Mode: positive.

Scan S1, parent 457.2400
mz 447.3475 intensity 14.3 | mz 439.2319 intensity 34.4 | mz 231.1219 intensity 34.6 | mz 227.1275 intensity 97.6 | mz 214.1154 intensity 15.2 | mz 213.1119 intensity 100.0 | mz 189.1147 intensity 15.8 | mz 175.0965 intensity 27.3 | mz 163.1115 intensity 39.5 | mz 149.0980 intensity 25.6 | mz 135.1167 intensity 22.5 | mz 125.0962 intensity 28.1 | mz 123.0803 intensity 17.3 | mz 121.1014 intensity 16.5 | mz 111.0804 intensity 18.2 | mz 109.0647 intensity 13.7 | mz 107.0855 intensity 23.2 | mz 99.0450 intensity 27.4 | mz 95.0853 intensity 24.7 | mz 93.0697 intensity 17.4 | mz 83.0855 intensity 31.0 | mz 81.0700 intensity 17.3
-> Formula candidates: C18H37N2O11+ (score 0.29, explains 92%). Mass differences fit H2O to 439.2319. Fragments with one fitting formula: 135.1167 C10H15+, 107.0855 C8H11+, 99.0450 C5H7O2+, 95.0853 C7H11+, 93.0697 C7H9+, 83.0855 C6H11+, 81.0700 C6H9+. RT = 4.1 min

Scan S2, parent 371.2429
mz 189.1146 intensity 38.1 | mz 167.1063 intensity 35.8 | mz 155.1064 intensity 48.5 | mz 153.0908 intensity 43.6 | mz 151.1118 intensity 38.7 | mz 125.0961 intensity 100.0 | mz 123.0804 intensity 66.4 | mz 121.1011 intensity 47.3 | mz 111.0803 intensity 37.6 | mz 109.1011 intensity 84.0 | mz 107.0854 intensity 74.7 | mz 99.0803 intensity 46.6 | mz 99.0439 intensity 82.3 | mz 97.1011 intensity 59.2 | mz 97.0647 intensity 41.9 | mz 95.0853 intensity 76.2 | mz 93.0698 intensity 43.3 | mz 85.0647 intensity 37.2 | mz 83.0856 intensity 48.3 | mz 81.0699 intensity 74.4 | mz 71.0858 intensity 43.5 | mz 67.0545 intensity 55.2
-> Best ion formula, uncertain: C20H35O6+. RT = 4.0 min.
Annotated peaks: 167.1063: C10H15O2+ | 155.1064: C9H15O2+ | 151.1118: C10H15O+ | 111.0803: C7H11O+ | 109.1011: C8H13+ | 107.0854: C8H11+ | 99.0803: C6H11O+ | 99.0439: C5H7O2+ | 97.1011: C7H13+ | 97.0647: C6H9O+ | 95.0853: C7H11+ | 93.0698: C7H9+ | 85.0647: C5H9O+ | 83.0856: C6H11+ | 81.0699: C6H9+ | 71.0858: C5H11+ | 67.0545: C5H7+

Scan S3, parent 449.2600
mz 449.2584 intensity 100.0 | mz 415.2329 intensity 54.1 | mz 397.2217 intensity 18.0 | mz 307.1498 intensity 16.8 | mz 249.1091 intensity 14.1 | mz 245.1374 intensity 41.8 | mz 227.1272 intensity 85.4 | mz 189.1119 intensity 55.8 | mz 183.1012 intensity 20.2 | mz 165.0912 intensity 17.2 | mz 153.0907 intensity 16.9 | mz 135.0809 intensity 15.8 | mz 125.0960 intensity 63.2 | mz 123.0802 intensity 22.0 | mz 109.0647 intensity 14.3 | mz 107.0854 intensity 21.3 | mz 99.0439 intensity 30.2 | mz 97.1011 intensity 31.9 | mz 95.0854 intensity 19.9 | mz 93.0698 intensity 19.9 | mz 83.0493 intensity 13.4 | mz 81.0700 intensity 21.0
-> Fragments with one fitting formula: 107.0854 C8H11+, 97.1011 C7H13+, 95.0854 C7H11+, 93.0698 C7H9+, 81.0700 C6H9+. RT = 4.0 min

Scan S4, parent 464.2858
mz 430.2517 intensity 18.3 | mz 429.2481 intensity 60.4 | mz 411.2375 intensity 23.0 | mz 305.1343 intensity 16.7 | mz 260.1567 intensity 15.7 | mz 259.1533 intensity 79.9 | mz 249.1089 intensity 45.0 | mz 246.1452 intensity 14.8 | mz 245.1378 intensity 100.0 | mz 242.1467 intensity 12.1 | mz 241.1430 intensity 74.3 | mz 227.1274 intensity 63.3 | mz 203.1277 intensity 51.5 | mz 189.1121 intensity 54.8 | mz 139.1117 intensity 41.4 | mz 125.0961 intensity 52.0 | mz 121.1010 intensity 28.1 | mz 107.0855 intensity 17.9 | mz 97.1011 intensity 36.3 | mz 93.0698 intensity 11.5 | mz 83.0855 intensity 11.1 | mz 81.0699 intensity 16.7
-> Best ion formula, uncertain: C22H42NO9+. RT = 4.1 min.
Annotated peaks: 429.2481: C22H37O8+ | 411.2375: C22H35O7+ | 259.1533: C13H23O5+ | 245.1378: C12H21O5+ | 241.1430: C13H21O4+ | 227.1274: C12H19O4+ | 203.1277: C10H19O4+ | 189.1121: C9H17O4+ | 139.1117: C9H15O+ | 107.0855: C8H11+ | 97.1011: C7H13+ | 93.0698: C7H9+ | 83.0855: C6H11+ | 81.0699: C6H9+

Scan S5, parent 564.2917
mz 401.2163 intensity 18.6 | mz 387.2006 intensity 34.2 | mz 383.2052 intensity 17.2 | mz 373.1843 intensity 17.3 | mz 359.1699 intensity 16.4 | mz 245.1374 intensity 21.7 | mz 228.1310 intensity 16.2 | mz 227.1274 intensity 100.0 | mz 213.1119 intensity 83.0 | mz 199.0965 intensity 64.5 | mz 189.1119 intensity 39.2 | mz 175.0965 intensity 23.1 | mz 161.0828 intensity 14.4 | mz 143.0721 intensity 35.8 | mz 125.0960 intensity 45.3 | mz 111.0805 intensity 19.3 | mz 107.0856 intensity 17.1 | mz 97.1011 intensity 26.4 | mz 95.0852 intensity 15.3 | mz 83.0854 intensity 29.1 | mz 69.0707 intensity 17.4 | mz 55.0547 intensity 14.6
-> Fragments with one fitting formula: 107.0856 C8H11+, 97.1011 C7H13+, 83.0854 C6H11+, 69.0707 C5H9+, 55.0547 C4H7+. RT = 4.1 min

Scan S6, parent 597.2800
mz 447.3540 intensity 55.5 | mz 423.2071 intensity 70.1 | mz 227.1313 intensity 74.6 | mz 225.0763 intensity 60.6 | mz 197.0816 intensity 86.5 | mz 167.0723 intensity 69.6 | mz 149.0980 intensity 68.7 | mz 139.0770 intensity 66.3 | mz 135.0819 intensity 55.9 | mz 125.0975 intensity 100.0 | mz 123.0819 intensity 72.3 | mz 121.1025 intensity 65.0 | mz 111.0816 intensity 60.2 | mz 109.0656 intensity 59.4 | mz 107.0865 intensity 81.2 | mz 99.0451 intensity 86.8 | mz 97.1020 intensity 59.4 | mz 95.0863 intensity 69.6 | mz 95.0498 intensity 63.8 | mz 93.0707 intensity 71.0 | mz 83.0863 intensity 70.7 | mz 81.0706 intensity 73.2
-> Fragments with one fitting formula: 111.0816 C7H11O+, 107.0865 C8H11+, 99.0451 C5H7O2+, 97.1020 C7H13+, 95.0863 C7H11+, 93.0707 C7H9+, 83.0863 C6H11+, 81.0706 C6H9+. RT = 4.1 min

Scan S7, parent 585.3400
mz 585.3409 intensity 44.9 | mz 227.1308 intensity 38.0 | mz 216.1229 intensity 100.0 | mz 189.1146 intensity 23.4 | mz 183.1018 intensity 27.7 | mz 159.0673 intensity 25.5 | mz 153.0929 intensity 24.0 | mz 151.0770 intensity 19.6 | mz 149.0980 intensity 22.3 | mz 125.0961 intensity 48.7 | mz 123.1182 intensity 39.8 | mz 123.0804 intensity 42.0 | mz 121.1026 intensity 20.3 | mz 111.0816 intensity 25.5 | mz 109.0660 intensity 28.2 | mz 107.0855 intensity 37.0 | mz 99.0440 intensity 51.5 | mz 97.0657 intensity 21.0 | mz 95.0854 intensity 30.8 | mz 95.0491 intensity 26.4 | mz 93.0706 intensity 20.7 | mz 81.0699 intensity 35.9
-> Fragments with one fitting formula: 123.1182 C9H15+, 111.0816 C7H11O+, 109.0660 C7H9O+, 107.0855 C8H11+, 97.0657 C6H9O+, 95.0854 C7H11+, 93.0706 C7H9+, 81.0699 C6H9+. RT = 4.1 min

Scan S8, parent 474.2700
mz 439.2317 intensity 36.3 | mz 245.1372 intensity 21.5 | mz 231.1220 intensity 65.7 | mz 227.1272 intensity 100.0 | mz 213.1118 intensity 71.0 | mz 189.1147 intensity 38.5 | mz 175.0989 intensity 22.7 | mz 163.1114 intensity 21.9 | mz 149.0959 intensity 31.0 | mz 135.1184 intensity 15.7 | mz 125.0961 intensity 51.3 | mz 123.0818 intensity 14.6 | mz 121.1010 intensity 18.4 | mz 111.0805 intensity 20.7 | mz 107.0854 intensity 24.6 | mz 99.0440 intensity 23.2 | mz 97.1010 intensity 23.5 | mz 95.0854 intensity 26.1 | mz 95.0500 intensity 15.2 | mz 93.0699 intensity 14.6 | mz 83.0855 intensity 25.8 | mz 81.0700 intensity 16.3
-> Best ion formula, uncertain: C23H40NO9+. Another ion of the same compound would help confirm this. RT = 4.1 min.
Annotated peaks: 439.2317: C23H35O8+ | 245.1372: C12H21O5+ | 231.1220: C11H19O5+ | 227.1272: C12H19O4+ | 213.1118: C11H17O4+ | 163.1114: C11H15O+ | 149.0959: C10H13O+ | 111.0805: C7H11O+ | 107.0854: C8H11+ | 99.0440: C5H7O2+ | 97.1010: C7H13+ | 95.0854: C7H11+ | 95.0500: C6H7O+ | 93.0699: C7H9+ | 83.0855: C6H11+ | 81.0700: C6H9+

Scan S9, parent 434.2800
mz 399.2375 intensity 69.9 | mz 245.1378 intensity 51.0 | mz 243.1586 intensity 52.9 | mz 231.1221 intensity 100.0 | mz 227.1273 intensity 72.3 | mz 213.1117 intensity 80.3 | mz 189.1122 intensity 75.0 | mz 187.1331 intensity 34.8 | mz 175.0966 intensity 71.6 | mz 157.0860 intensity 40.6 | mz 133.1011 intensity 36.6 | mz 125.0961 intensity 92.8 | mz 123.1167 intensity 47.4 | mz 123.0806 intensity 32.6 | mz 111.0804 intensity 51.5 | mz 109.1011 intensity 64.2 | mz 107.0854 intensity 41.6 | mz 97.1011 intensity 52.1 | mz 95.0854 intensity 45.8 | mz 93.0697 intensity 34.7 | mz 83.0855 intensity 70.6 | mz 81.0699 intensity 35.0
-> Fragments with one fitting formula: 133.1011 C10H13+, 123.1167 C9H15+, 109.1011 C8H13+, 107.0854 C8H11+, 97.1011 C7H13+, 95.0854 C7H11+, 93.0697 C7H9+, 83.0855 C6H11+, 81.0699 C6H9+. RT = 4.0 min

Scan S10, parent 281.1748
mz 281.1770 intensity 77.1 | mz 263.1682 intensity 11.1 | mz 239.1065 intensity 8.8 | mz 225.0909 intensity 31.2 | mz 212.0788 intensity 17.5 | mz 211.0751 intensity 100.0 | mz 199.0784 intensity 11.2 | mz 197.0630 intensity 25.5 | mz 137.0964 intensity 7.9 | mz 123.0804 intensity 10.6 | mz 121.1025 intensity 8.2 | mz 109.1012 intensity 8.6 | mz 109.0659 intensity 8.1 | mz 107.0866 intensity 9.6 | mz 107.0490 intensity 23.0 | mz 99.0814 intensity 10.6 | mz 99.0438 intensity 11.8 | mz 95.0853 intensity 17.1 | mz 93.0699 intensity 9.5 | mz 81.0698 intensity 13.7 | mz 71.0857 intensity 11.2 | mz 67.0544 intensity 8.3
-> Best ion formula, uncertain: C16H25O4+. RT = 4.1 min

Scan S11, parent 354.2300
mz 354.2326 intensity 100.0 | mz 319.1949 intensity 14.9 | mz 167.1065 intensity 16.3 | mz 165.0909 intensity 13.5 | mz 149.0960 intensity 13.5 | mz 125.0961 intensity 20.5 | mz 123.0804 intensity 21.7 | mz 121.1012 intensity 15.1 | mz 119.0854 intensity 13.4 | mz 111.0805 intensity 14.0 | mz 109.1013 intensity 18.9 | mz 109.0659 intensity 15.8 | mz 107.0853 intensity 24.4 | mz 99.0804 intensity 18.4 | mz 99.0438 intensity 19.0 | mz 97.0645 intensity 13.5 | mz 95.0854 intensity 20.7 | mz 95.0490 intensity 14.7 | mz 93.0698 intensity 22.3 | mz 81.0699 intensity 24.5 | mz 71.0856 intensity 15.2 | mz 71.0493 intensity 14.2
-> Best ion formula, uncertain: C19H32NO5+. This spectrum alone may not be enough to confirm it. RT = 4.1 min.
Annotated peaks: 167.1065: C10H15O2+ | 165.0909: C10H13O2+ | 149.0960: C10H13O+ | 119.0854: C9H11+ | 111.0805: C7H11O+ | 109.1013: C8H13+ | 109.0659: C7H9O+ | 107.0853: C8H11+ | 99.0804: C6H11O+ | 99.0438: C5H7O2+ | 97.0645: C6H9O+ | 95.0854: C7H11+ | 95.0490: C6H7O+ | 93.0698: C7H9+ | 81.0699: C6H9+ | 71.0856: C5H11+ | 71.0493: C4H7O+

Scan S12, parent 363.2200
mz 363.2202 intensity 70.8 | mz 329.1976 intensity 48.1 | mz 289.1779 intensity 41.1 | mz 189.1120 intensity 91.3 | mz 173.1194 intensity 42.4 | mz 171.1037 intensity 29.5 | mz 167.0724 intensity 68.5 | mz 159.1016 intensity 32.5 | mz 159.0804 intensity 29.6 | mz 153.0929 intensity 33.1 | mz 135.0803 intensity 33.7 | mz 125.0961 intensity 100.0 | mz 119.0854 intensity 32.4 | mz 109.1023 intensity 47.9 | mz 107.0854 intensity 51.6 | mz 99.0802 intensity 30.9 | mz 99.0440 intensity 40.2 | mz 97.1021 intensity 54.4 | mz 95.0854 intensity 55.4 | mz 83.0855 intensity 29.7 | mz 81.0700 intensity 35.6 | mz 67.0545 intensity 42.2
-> Fragments with one fitting formula: 119.0854 C9H11+, 109.1023 C8H13+, 107.0854 C8H11+, 97.1021 C7H13+, 95.0854 C7H11+, 83.0855 C6H11+, 81.0700 C6H9+, 67.0545 C5H7+. RT = 4.1 min

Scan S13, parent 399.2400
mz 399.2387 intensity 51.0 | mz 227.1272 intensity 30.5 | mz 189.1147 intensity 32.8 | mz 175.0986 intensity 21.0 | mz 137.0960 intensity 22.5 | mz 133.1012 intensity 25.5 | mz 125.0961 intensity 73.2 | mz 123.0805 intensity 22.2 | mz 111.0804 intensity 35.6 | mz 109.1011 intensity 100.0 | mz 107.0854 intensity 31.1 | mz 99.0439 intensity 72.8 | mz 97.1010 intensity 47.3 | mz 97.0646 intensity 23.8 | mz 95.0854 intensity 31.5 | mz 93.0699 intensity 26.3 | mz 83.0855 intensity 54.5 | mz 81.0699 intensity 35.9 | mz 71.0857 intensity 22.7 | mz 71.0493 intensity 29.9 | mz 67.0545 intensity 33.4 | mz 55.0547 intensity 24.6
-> Best ion formula, uncertain: C21H35O7+. RT = 4.1 min.
Annotated peaks: 399.2387: C21H35O7+ (precursor) | 227.1272: C12H19O4+ | 137.0960: C9H13O+ | 133.1012: C10H13+ | 111.0804: C7H11O+ | 109.1011: C8H13+ | 107.0854: C8H11+ | 99.0439: C5H7O2+ | 97.1010: C7H13+ | 97.0646: C6H9O+ | 95.0854: C7H11+ | 93.0699: C7H9+ | 83.0855: C6H11+ | 81.0699: C6H9+ | 71.0857: C5H11+ | 71.0493: C4H7O+ | 67.0545: C5H7+ | 55.0547: C4H7+

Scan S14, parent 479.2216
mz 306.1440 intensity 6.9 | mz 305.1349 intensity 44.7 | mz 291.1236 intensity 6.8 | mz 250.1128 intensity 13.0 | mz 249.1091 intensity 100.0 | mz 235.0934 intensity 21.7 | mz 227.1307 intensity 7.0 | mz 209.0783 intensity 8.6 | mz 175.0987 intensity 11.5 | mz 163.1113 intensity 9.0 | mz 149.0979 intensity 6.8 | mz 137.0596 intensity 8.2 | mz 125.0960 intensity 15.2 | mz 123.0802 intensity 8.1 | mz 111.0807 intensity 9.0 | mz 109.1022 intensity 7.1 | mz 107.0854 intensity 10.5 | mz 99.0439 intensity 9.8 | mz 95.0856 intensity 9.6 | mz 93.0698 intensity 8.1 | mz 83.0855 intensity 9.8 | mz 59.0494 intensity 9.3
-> C23H36NaO9+; most likely C23H36O9 as [M+Na]+. No structure assigned. A better scan would help confirm this. RT = 4.1 min.
Annotated peaks: 305.1349: C15H22NaO5+ | 291.1236: C16H19O5+ | 249.1091: C12H18NaO4+ | 235.0934: C11H16NaO4+ | 209.0783: C9H14NaO4+ | 163.1113: C11H15O+ | 137.0596: C8H9O2+ | 111.0807: C7H11O+ | 109.1022: C8H13+ | 107.0854: C8H11+ | 99.0439: C5H7O2+ | 95.0856: C7H11+ | 93.0698: C7H9+ | 83.0855: C6H11+ | 59.0494: C3H7O+

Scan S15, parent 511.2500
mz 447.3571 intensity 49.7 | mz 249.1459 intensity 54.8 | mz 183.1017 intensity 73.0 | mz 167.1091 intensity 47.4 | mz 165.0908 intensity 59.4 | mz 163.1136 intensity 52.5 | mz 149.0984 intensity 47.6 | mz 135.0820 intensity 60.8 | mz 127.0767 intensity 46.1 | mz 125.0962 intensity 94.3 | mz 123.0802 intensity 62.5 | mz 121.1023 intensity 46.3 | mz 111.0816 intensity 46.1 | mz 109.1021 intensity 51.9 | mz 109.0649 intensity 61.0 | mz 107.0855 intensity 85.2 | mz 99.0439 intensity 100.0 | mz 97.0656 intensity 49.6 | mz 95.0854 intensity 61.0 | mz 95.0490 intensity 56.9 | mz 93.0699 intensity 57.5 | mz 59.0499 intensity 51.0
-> C24H40NaO10+; most likely C24H40O10 as [M+Na]+. No structure assigned. Another ion of the same compound would help confirm this. RT = 4.1 min.
Annotated peaks: 249.1459: C13H22NaO3+ | 183.1017: C10H15O3+ | 165.0908: C10H13O2+ | 127.0767: C7H11O2+ | 111.0816: C7H11O+ | 109.1021: C8H13+ | 109.0649: C7H9O+ | 107.0855: C8H11+ | 99.0439: C5H7O2+ | 97.0656: C6H9O+ | 95.0854: C7H11+ | 95.0490: C6H7O+ | 93.0699: C7H9+ | 59.0499: C3H7O+

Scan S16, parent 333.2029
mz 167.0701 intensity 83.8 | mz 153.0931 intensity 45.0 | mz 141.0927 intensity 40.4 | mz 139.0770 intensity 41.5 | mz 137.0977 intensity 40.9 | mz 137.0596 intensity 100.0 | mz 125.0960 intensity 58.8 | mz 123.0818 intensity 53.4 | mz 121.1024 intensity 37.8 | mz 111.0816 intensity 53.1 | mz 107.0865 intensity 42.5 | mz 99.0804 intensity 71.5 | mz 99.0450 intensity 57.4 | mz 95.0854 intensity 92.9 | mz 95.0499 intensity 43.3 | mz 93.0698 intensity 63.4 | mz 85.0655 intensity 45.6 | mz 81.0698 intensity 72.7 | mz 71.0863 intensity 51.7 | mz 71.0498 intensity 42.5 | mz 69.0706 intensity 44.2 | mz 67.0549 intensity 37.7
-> Best ion formula, uncertain: C20H29O4+. A better scan would help confirm this. RT = 4.1 min.
Annotated peaks: 167.0701: C9H11O3+ | 137.0596: C8H9O2+ | 111.0816: C7H11O+ | 107.0865: C8H11+ | 99.0804: C6H11O+ | 99.0450: C5H7O2+ | 95.0854: C7H11+ | 95.0499: C6H7O+ | 93.0698: C7H9+ | 85.0655: C5H9O+ | 81.0698: C6H9+ | 71.0863: C5H11+ | 71.0498: C4H7O+ | 69.0706: C5H9+ | 67.0549: C5H7+

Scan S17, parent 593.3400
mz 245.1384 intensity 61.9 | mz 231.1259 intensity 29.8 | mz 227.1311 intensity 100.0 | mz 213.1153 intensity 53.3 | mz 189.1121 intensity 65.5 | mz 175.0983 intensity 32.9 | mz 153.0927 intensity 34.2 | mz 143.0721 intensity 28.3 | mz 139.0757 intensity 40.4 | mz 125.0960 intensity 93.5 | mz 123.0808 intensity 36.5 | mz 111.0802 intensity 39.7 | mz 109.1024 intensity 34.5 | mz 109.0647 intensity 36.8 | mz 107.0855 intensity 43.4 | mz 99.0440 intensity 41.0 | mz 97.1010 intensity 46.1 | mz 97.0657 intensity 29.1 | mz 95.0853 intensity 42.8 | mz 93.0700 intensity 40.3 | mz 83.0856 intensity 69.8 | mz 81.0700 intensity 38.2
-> Fragments with one fitting formula: 109.1024 C8H13+, 107.0855 C8H11+, 97.1010 C7H13+, 97.0657 C6H9O+, 95.0853 C7H11+, 93.0700 C7H9+, 83.0856 C6H11+, 81.0700 C6H9+. RT = 4.1 min

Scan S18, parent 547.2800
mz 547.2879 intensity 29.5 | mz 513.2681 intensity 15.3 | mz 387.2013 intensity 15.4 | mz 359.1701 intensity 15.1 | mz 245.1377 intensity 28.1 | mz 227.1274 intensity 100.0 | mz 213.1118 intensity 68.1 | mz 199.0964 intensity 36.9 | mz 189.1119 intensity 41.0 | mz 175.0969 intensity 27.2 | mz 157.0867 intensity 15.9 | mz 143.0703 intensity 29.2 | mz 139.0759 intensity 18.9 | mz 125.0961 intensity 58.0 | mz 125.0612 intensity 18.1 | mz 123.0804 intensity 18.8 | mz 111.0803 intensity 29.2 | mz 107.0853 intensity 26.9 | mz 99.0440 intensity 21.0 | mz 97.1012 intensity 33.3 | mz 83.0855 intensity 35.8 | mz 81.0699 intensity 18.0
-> Fragments with one fitting formula: 107.0853 C8H11+, 97.1012 C7H13+, 83.0855 C6H11+, 81.0699 C6H9+. RT = 4.1 min

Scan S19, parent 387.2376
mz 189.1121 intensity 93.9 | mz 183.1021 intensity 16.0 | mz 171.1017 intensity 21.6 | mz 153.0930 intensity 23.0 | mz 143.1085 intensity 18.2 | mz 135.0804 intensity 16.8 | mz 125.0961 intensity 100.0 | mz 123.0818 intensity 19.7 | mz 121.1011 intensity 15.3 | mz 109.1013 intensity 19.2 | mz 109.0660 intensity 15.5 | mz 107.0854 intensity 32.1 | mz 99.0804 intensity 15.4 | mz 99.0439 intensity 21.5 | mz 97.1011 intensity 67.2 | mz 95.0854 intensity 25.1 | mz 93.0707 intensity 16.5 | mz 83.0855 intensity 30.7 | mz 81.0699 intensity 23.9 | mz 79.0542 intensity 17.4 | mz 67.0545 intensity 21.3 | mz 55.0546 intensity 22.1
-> Best ion formula, uncertain: C20H35O7+. RT = 4.1 min.
Annotated peaks: 189.1121: C9H17O4+ | 183.1021: C10H15O3+ | 171.1017: C9H15O3+ | 109.1013: C8H13+ | 109.0660: C7H9O+ | 107.0854: C8H11+ | 99.0804: C6H11O+ | 99.0439: C5H7O2+ | 97.1011: C7H13+ | 95.0854: C7H11+ | 93.0707: C7H9+ | 83.0855: C6H11+ | 81.0699: C6H9+ | 79.0542: C6H7+ | 67.0545: C5H7+ | 55.0546: C4H7+

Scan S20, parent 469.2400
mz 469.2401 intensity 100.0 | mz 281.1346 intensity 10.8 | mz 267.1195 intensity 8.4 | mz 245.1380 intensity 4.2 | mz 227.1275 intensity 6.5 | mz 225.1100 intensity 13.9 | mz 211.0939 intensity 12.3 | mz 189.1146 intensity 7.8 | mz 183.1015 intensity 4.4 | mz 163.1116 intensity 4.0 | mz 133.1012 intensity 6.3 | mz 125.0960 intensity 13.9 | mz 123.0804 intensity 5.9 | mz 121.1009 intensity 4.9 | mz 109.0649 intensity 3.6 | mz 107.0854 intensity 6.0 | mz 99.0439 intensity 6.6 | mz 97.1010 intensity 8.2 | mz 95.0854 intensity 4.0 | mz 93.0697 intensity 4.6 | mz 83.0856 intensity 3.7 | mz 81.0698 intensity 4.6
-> Best ion formula, uncertain: C22H38NaO9+. RT = 4.1 min.
Annotated peaks: 469.2401: C22H38NaO9+ (precursor) | 281.1346: C13H22NaO5+ | 267.1195: C12H20NaO5+ | 227.1275: C12H19O4+ | 211.0939: C9H16NaO4+ | 183.1015: C10H15O3+ | 163.1116: C11H15O+ | 133.1012: C10H13+ | 109.0649: C7H9O+ | 107.0854: C8H11+ | 99.0439: C5H7O2+ | 97.1010: C7H13+ | 95.0854: C7H11+ | 93.0697: C7H9+ | 83.0856: C6H11+ | 81.0698: C6H9+

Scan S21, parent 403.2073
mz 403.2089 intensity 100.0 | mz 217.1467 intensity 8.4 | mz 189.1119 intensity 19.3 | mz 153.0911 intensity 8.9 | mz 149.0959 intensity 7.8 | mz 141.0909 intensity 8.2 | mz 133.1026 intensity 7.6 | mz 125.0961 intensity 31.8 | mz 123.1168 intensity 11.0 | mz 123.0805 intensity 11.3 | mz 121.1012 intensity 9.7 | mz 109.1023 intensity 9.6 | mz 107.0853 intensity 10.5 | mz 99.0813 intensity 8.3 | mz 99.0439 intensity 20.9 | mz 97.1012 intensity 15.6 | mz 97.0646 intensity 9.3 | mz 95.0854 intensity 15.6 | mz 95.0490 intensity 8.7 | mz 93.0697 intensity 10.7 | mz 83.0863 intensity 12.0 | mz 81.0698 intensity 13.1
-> Tentatively the lipid MG 18:5;O2 (C21H32O6, [M+Na]+). Another ion of the same compound would help confirm this. RT = 4.1 min.
Annotated peaks: 403.2089: C21H32NaO6+ (precursor) | 189.1119: C9H17O4+ | 149.0959: C10H13O+ | 141.0909: C8H13O2+ | 133.1026: C10H13+ | 123.1168: C9H15+ | 109.1023: C8H13+ | 107.0853: C8H11+ | 99.0813: C6H11O+ | 99.0439: C5H7O2+ | 97.1012: C7H13+ | 97.0646: C6H9O+ | 95.0854: C7H11+ | 95.0490: C6H7O+ | 93.0697: C7H9+ | 83.0863: C6H11+ | 81.0698: C6H9+

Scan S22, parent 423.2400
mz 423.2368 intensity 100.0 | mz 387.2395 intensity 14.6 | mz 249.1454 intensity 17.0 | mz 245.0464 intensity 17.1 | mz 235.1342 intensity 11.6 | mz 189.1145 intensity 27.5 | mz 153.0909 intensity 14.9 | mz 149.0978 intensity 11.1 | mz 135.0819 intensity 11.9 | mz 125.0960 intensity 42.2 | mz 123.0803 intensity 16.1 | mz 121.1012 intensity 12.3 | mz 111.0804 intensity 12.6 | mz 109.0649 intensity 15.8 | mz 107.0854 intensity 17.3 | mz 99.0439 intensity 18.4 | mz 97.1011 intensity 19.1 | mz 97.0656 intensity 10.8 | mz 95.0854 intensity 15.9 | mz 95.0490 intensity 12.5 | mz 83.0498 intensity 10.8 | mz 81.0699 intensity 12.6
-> Fragments with one fitting formula: 107.0854 C8H11+, 97.1011 C7H13+, 95.0854 C7H11+, 81.0699 C6H9+. RT = 4.1 min

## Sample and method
Organism: Homo sapiens
Mass spectrometer: Q Exactive
Preparation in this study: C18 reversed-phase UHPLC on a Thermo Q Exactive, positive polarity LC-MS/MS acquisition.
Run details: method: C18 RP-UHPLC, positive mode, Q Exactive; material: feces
Dataset: ONR HumanStudy
